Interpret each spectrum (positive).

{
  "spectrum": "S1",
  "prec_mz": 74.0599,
  "peaks": [[50.3620, 87], [52.2230, 94], [52.9221, 103], [56.0500, 999, "C3H6N+ loss of H2O"], [57.0339, 513, "C3H5O+ loss of NH3"], [57.0703, 772], [58.0655, 106], [59.1852, 97], [61.0125, 105], [65.8423, 112], [74.0603, 831, "C3H8NO+ (precursor)"]]
}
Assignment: Likely formula C3H7NO ([M+H]+, ion C3H8NO+). Estimated probability 0.88. The spectrum may be mixed. Observed at 12.8 min. Energy setting: 53.
Structure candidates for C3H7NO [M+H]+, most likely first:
- Aminoacetone, CC(=O)CN: 0.31
- other: 0.69

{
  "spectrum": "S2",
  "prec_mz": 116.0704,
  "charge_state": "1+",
  "peaks": [[70.0655, 999, "C4H8N+ loss of CH2O2"], [116.0711, 121, "C5H10NO2+ (precursor)"]]
}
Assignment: Likely formula C5H9NO2 ([M+H]+, ion C5H10NO2+). Class: Carboxylic acids and derivatives. Estimated probability 0.81. Observed at 12.8 min. Energy setting: 53.
Structure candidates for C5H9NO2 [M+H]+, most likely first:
- Proline, O=C(O)C1CCCN1: 0.41
- other: 0.59

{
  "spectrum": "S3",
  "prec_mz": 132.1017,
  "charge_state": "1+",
  "peaks": [[68.0499, 79, "C4H6N+ loss of C2H8O2"], [69.0702, 129, "C5H9+ loss of CH5NO2"], [86.0603, 111, "C4H8NO+ loss of C2H6O"], [86.0967, 999, "C5H12N+ loss of CH2O2"], [90.0553, 210, "C3H8NO2+ loss of C3H6"]]
}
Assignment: Tentatively Leucine, CC(C)CC(N)C(=O)O or a related isomer (C6H13NO2, [M+H]+). Class: Carboxylic acids and derivatives. Estimated probability 0.55. Observed at 12.8 min. Energy setting: 53.
Structure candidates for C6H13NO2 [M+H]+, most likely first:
- Leucine, CC(C)CC(N)C(=O)O: 0.55
- Isoleucine, CCC(C)C(N)C(=O)O: 0.06
- other: 0.39

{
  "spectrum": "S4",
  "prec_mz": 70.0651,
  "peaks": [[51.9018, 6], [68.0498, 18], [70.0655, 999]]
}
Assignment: Composition C4H8N+; not identified further. This scan alone may not settle the call. Observed at 12.8 min. Energy setting: 53.

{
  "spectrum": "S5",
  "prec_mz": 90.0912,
  "peaks": [[70.0655, 130], [72.0811, 999, "C4H10N+ loss of H2O"], [90.0916, 519, "C4H12NO+ (precursor)"]]
}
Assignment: Tentatively Dimethylethanolamine, CN(C)CCO (C4H11NO, [M+H]+). Class: Organonitrogen compounds. Estimated probability 0.58. The spectrum may be mixed. Observed at 12.8 min. Energy setting: 53.
Structure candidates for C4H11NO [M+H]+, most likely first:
- Dimethylethanolamine, CN(C)CCO: 0.58
- other: 0.42

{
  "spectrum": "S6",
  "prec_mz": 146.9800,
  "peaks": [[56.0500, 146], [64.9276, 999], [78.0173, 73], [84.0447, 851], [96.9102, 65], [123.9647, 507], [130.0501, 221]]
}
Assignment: Formula: undetermined. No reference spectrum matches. Observed at 12.8 min. Energy setting: 53.

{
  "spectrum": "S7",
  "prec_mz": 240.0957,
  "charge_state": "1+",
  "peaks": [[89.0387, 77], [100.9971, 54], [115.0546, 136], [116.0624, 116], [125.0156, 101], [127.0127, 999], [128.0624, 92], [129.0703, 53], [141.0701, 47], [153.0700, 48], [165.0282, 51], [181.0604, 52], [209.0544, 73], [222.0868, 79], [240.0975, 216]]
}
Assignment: Composition C13H17ClNO+; not identified further. The selected precursor is its M+2 isotope peak. Observed at 12.9 min. Energy setting: 53.

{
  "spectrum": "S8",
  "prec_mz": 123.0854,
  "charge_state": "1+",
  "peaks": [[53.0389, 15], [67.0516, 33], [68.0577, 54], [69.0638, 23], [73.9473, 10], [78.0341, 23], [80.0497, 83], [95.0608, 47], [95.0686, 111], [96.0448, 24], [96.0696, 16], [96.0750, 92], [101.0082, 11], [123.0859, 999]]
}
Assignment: Mass differences fit HCN to 96.0750. Formula: undetermined. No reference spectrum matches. Observed at 12.9 min. Energy setting: 53.

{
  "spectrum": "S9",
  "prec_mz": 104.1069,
  "peaks": [[56.0500, 33, "C3H6N+ loss of C2H8O"], [58.0656, 557, "C3H8N+ loss of C2H6O"], [59.0734, 29], [60.0813, 481, "C3H10N+ loss of C2H4O"], [104.1074, 999, "C5H14NO+ (precursor)"]]
}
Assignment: Tentatively Choline, C[N+](C)(C)CCO (C5H14NO, [M]+). Estimated probability 0.67. Observed at 12.9 min. Energy setting: 53.
Structure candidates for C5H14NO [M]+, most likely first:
- Choline, C[N+](C)(C)CCO: 0.67
- other: 0.33

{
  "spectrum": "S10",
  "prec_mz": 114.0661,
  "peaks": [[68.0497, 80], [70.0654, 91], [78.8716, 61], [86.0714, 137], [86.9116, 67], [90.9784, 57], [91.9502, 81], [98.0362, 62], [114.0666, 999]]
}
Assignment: Likely formula C4H7N3O ([M+H]+, ion C4H8N3O+). Observed at 12.9 min. Energy setting: 53.

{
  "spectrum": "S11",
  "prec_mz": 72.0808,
  "peaks": [[52.1388, 25], [55.0548, 612, "C4H7+ loss of NH3"], [56.0499, 94, "C3H6N+ loss of CH4"], [57.0578, 384], [70.0656, 37], [70.1354, 29], [72.0811, 999, "C4H10N+ (precursor)"]]
}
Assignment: Composition C4H10N+; not identified further. Estimated probability 1.00. Observed at 12.9 min. Energy setting: 53.

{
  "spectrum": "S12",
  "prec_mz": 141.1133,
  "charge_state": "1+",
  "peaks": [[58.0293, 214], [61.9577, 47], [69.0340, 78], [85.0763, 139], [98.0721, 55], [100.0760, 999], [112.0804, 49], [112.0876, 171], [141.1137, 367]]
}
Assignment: Composition C6H13N4+; not identified further. Much of the strong signal is not assigned to this ion. Observed at 12.9 min. Energy setting: 53.

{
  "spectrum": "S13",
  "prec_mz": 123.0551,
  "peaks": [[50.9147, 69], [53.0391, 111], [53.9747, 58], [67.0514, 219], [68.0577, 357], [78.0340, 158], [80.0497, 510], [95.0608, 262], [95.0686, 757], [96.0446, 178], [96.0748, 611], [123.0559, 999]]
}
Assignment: Composition C6H7N2O+; not identified further. The spectrum may be mixed. Observed at 12.9 min. Energy setting: 53.

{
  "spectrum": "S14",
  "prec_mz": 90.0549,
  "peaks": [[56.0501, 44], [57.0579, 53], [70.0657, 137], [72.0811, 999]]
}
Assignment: Composition C3H8NO2+; not identified further. Much of the strong signal is not assigned to this ion. Observed at 12.9 min. Energy setting: 53.

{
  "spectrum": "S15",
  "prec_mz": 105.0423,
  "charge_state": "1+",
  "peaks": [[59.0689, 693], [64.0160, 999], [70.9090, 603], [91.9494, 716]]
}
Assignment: Ion formula probably C4H6N2Na+. Observed at 12.9 min. Energy setting: 53.

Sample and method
Organism or sample type: Rattus norvegicus
Acquired on: Thermo Q Exactive Orbitrap
Preparation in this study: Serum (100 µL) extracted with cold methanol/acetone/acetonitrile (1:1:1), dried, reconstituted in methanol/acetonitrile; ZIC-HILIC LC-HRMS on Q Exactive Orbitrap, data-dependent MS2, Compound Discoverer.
Time: 3 weeks treatment
Material: serum
Treatment: vehicle (saline)
Health: control (group housed)
Sample: group: Control
Title: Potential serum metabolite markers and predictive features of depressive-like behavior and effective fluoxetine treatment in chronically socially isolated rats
